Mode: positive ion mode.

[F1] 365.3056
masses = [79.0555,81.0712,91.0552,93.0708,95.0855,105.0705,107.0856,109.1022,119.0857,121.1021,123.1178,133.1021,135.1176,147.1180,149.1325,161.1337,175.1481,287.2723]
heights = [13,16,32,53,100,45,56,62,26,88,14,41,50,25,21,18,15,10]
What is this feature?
Best ion formula, uncertain: C23H41O3+. This ion alone may not settle the call. RT = 10.7 min.
Annotated peaks: 91.0552 = C7H7+; 93.0708 = C7H9+; 95.0855 = C7H11+; 105.0705 = C8H9+; 107.0856 = C8H11+; 109.1022 = C8H13+; 119.0857 = C9H11+; 121.1021 = C9H13+; 123.1178 = C9H15+; 133.1021 = C10H13+; 135.1176 = C10H15+; 149.1325 = C11H17+; 175.1481 = C13H19+

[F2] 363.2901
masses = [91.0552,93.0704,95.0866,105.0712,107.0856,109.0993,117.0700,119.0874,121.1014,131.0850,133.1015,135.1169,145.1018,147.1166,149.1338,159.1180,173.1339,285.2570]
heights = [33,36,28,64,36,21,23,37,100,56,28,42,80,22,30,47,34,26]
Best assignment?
Best ion formula, uncertain: C23H39O3+. RT = 11.1 min.
Annotated peaks: 91.0552 = C7H7+; 93.0704 = C7H9+; 107.0856 = C8H11+; 117.0700 = C9H9+; 121.1014 = C9H13+; 131.0850 = C10H11+; 133.1015 = C10H13+; 135.1169 = C10H15+; 145.1018 = C11H13+; 147.1166 = C11H15+; 285.2570 = C21H33+

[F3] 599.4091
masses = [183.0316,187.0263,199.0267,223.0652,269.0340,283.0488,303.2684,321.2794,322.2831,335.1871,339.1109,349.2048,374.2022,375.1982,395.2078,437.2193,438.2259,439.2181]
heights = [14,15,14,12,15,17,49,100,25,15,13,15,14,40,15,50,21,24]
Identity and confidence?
No annotation. RT = 11.0 min

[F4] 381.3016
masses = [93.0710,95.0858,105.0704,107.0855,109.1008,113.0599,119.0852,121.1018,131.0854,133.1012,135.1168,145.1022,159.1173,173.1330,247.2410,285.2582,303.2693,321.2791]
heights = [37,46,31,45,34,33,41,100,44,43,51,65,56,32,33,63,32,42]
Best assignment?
Likely formula C23H40O4 ([M+H]+, ion C23H41O4+). RT = 11.0 min.
Annotated peaks: 95.0858 = C7H11+; 105.0704 = C8H9+; 107.0855 = C8H11+; 109.1008 = C8H13+; 113.0599 = C6H9O2+; 119.0852 = C9H11+; 121.1018 = C9H13+; 131.0854 = C10H11+; 133.1012 = C10H13+; 135.1168 = C10H15+; 145.1022 = C11H13+; 159.1173 = C12H15+; 173.1330 = C13H17+; 285.2582 = C21H33+; 303.2693 = C21H35O+; 321.2791 = C21H37O2+

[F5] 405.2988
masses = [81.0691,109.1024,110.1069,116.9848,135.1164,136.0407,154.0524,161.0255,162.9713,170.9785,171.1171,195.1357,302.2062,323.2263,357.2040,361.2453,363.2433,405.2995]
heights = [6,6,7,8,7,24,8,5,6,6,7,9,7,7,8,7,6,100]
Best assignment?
Small ions: 171.1171 C13H15+, 135.1164 C10H15+. RT = 10.2 min

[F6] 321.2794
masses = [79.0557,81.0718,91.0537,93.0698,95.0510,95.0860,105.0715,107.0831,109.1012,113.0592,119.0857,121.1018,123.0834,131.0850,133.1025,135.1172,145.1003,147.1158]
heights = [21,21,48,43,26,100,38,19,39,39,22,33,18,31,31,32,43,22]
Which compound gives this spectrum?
Likely formula C21H36O2 ([M+H]+, ion C21H37O2+). RT = 11.0 min.
Annotated peaks: 91.0537 = C7H7+; 93.0698 = C7H9+; 95.0860 = C7H11+; 109.1012 = C8H13+; 113.0592 = C6H9O2+; 119.0857 = C9H11+; 121.1018 = C9H13+; 131.0850 = C10H11+; 135.1172 = C10H15+
Possible structures for C21H36O2 [M+H]+ (probability): pregnanediol, CC(O)C1CCC2C3CCC4CC(O)CCC4(C)C3CCC12C (10%); bolasterone m, CC1CC2CC(O)CCC2(C)C2CCC3(C)C(CCC3(C)O)C12 (6%); CC12CCCC(CO)C1CCC1C2CCC2(C)C1CCC2(C)O (4%); none of these (80%)

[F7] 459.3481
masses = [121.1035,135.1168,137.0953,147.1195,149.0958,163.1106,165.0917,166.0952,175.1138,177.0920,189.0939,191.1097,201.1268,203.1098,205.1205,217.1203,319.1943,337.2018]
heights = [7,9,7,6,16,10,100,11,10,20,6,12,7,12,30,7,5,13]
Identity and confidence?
Best ion formula, uncertain: C29H47O4+. A better scan would help confirm this. RT = 10.8 min.
Annotated peaks: 135.1168 = C10H15+; 137.0953 = C9H13O+; 149.0958 = C10H13O+; 165.0917 = C10H13O2+; 177.0920 = C11H13O2+; 201.1268 = C14H17O+

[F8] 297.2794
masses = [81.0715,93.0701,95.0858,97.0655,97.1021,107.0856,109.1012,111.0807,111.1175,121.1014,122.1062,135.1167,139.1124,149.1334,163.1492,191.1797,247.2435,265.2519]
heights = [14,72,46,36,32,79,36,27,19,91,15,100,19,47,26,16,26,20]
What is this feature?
Likely formula C19H36O2 ([M+H]+, ion C19H37O2+). Class: Fatty Acyls. RT = 11.0 min.
Annotated peaks: 93.0701 = C7H9+; 95.0858 = C7H11+; 97.0655 = C6H9O+; 97.1021 = C7H13+; 107.0856 = C8H11+; 109.1012 = C8H13+; 111.0807 = C7H11O+; 111.1175 = C8H15+; 121.1014 = C9H13+; 135.1167 = C10H15+; 139.1124 = C9H15O+; 149.1334 = C11H17+; 265.2519 = C18H33O+

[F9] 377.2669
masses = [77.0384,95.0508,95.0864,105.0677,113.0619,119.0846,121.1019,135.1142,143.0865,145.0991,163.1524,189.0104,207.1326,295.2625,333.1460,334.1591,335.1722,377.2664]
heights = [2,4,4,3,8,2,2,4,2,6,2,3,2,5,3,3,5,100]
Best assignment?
Small ions: 121.1019 C9H13+, 77.0384 C6H5+. RT = 10.8 min

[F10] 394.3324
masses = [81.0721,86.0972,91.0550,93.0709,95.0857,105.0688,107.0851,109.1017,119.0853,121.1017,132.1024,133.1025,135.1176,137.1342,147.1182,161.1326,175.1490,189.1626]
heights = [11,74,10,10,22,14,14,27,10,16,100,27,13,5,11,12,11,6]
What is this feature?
Tentatively the lipid FA 18:2 amide of leucine (C24H43NO3, [M+H]+). RT = 10.8 min.
Annotated peaks: 86.0972 = C5H12N+; 91.0550 = C7H7+; 95.0857 = C7H11+; 107.0851 = C8H11+; 109.1017 = C8H13+; 119.0853 = C9H11+; 121.1017 = C9H13+; 132.1024 = C6H14NO2+; 135.1176 = C10H15+; 161.1326 = C12H17+; 175.1490 = C13H19+

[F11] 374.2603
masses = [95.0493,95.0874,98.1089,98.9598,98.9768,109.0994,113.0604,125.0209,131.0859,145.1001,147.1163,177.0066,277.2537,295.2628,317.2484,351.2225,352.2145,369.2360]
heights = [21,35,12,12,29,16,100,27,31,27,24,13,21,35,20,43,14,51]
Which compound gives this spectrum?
Small ions: 131.0859 C10H11+, 95.0493 C6H7O+. RT = 11.2 min

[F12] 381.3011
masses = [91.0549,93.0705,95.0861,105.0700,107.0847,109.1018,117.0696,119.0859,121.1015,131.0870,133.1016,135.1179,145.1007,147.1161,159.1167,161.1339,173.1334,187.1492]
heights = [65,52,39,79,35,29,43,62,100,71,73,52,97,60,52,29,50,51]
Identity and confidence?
Best ion formula, uncertain: C23H41O4+. RT = 10.2 min.
Annotated peaks: 91.0549 = C7H7+; 93.0705 = C7H9+; 95.0861 = C7H11+; 105.0700 = C8H9+; 107.0847 = C8H11+; 109.1018 = C8H13+; 117.0696 = C9H9+; 119.0859 = C9H11+; 121.1015 = C9H13+; 133.1016 = C10H13+; 135.1179 = C10H15+; 145.1007 = C11H13+; 147.1161 = C11H15+; 159.1167 = C12H15+; 173.1334 = C13H17+; 187.1492 = C14H19+

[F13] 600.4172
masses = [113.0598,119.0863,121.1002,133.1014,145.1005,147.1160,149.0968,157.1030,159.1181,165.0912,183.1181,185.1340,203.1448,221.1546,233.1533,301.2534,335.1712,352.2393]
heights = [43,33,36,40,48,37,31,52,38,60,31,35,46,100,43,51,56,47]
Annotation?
Small ions: 149.0968 C10H13O+, 133.1014 C10H13+, 113.0598 C6H9O2+. RT = 10.5 min

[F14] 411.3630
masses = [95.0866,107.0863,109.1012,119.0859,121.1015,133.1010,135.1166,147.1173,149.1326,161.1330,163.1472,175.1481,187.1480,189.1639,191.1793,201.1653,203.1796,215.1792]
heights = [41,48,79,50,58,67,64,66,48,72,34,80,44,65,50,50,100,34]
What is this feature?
Likely formula C29H46O ([M+H]+, ion C29H47O+). Class: Prenol lipids. RT = 11.0 min.
Annotated peaks: 107.0863 = C8H11+; 109.1012 = C8H13+; 119.0859 = C9H11+; 121.1015 = C9H13+; 133.1010 = C10H13+; 135.1166 = C10H15+; 147.1173 = C11H15+; 149.1326 = C11H17+; 161.1330 = C12H17+; 175.1481 = C13H19+; 187.1480 = C14H19+; 189.1639 = C14H21+; 191.1793 = C14H23+; 203.1796 = C15H23+; 215.1792 = C16H23+
Possible structures for C29H46O [M+H]+ (probability): CC1(C)CCC2CCC3(C)C(=CCC4C5(C)CCC(=O)C(C)(C)C5CCC43C)C2C1 (26%); CC1CCC2(C)CCC3(C)C(=CCC4C5(C)CCC(=O)C(C)C5CCC43C)C2C1C (3%); none of these (71%)

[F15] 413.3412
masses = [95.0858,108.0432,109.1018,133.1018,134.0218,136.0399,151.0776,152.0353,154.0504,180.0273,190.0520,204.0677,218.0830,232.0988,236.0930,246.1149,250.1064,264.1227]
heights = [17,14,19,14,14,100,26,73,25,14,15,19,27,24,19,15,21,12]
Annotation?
Best ion formula, uncertain: C28H45O2+. A better scan would help confirm this. Much of the strong signal is not assigned to this ion. RT = 10.5 min

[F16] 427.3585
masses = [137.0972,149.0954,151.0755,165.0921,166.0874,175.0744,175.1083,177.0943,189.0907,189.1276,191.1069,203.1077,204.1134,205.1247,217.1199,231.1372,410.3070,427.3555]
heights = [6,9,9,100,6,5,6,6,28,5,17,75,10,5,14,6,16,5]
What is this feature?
Best ion formula, uncertain: C29H47O2+. This ion alone may not settle the call. RT = 10.0 min.
Annotated peaks: 149.0954 = C10H13O+; 151.0755 = C9H11O2+; 165.0921 = C10H13O2+; 189.0907 = C12H13O2+; 189.1276 = C13H17O+; 191.1069 = C12H15O2+; 203.1077 = C13H15O2+; 231.1372 = C15H19O2+; 427.3555 = C29H47O2+ precursor

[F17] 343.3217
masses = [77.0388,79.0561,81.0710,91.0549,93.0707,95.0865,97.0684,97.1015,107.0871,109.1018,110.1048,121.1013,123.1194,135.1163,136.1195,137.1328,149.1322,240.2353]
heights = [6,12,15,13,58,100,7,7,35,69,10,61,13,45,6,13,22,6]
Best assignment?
Likely formula C21H42O3 ([M+H]+, ion C21H43O3+). RT = 10.2 min.
Annotated peaks: 77.0388 = C6H5+; 91.0549 = C7H7+; 93.0707 = C7H9+; 95.0865 = C7H11+; 97.1015 = C7H13+; 109.1018 = C8H13+; 121.1013 = C9H13+; 135.1163 = C10H15+; 137.1328 = C10H17+; 149.1322 = C11H17+

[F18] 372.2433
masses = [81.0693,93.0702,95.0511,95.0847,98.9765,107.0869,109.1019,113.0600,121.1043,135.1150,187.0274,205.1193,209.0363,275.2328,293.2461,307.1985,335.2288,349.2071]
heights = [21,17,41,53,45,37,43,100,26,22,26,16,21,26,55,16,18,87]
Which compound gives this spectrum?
Small ions: 113.0600 C6H9O2+, 93.0702 C7H9+, 81.0693 C6H9+. RT = 10.1 min

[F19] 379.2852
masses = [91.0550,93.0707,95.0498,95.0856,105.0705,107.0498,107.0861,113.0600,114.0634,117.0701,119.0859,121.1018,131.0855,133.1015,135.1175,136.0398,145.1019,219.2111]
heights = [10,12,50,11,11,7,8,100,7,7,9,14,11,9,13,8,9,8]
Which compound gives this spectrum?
Likely formula C23H38O4 ([M+H]+, ion C23H39O4+). RT = 10.4 min.
Annotated peaks: 91.0550 = C7H7+; 93.0707 = C7H9+; 95.0498 = C6H7O+; 95.0856 = C7H11+; 105.0705 = C8H9+; 107.0498 = C7H7O+; 107.0861 = C8H11+; 113.0600 = C6H9O2+; 117.0701 = C9H9+; 119.0859 = C9H11+; 121.1018 = C9H13+; 131.0855 = C10H11+; 133.1015 = C10H13+; 135.1175 = C10H15+; 145.1019 = C11H13+; 219.2111 = C16H27+
Possible structures for C23H38O4 [M+H]+ (probability): Persenone A, CCCCCC=CCC=CCCCCCC=CC(=O)CC(O)COC(C)=O (49%); none of these (51%)

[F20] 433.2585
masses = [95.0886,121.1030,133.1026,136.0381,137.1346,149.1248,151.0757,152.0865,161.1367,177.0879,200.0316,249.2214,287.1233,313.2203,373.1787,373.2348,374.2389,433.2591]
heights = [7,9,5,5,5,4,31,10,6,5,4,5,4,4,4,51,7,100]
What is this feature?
Best ion formula, uncertain: C25H37O6+. RT = 10.0 min

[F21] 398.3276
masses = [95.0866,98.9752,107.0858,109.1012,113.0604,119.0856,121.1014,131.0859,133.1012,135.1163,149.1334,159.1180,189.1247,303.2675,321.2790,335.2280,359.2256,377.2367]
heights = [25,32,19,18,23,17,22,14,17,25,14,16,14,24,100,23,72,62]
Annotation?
Likely formula C23H40O4 ([M+NH4]+, ion C23H44NO4+). RT = 11.0 min.
Annotated peaks: 107.0858 = C8H11+; 109.1012 = C8H13+; 113.0604 = C6H9O2+; 119.0856 = C9H11+; 121.1014 = C9H13+; 131.0859 = C10H11+; 133.1012 = C10H13+; 135.1163 = C10H15+; 149.1334 = C11H17+; 303.2675 = C21H35O+; 321.2790 = C21H37O2+
Possible structures for C23H40O4 [M+NH4]+ (probability): Persin, CCCCCC=CCC=CCCCCCCCC(=O)CC(O)COC(C)=O (17%); none of these (83%)

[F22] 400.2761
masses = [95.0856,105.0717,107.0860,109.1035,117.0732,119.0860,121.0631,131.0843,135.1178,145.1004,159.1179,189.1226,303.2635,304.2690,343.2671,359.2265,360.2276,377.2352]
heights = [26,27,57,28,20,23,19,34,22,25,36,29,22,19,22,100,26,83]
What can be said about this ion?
Small ions: 119.0860 C9H11+, 107.0860 C8H11+, 95.0856 C7H11+. RT = 10.9 min

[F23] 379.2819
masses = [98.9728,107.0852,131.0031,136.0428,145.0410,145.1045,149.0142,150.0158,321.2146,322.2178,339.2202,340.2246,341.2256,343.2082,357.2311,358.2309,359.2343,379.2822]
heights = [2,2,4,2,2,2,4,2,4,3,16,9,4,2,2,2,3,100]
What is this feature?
Composition C21H40NaO4+; not identified further. This ion alone may not settle the call. RT = 10.8 min

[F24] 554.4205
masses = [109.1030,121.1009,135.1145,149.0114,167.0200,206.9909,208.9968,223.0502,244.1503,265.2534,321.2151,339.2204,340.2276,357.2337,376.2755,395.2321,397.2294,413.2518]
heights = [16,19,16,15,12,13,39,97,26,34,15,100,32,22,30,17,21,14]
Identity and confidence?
Best ion formula, uncertain: C35H56NO4+. Much of the strong signal is not assigned to this ion. RT = 10.6 min

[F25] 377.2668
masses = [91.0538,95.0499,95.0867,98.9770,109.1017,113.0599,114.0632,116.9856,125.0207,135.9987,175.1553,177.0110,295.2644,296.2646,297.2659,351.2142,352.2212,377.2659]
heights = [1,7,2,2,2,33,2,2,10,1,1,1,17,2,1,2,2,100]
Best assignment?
Best ion formula, uncertain: C21H38NaO4+. RT = 11.2 min.
Annotated peaks: 95.0499 = C6H7O+; 109.1017 = C8H13+; 113.0599 = C6H9O2+; 125.0207 = C4H6NaO3+; 295.2644 = C19H35O2+; 377.2659 = C21H38NaO4+ precursor
Possible structures for C21H38O4 [M+Na]+ (probability): CCCCCCC=CCCCCCCCC(=O)CC(O)COC(C)=O (in silico) (13%); none of these (87%)

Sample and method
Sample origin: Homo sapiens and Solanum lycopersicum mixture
MS platform: maXis
Serum percent: 0
Material: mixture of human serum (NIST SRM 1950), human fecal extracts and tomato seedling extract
Extract: 70/30 methanol/water, SPE Oasis HLB
Data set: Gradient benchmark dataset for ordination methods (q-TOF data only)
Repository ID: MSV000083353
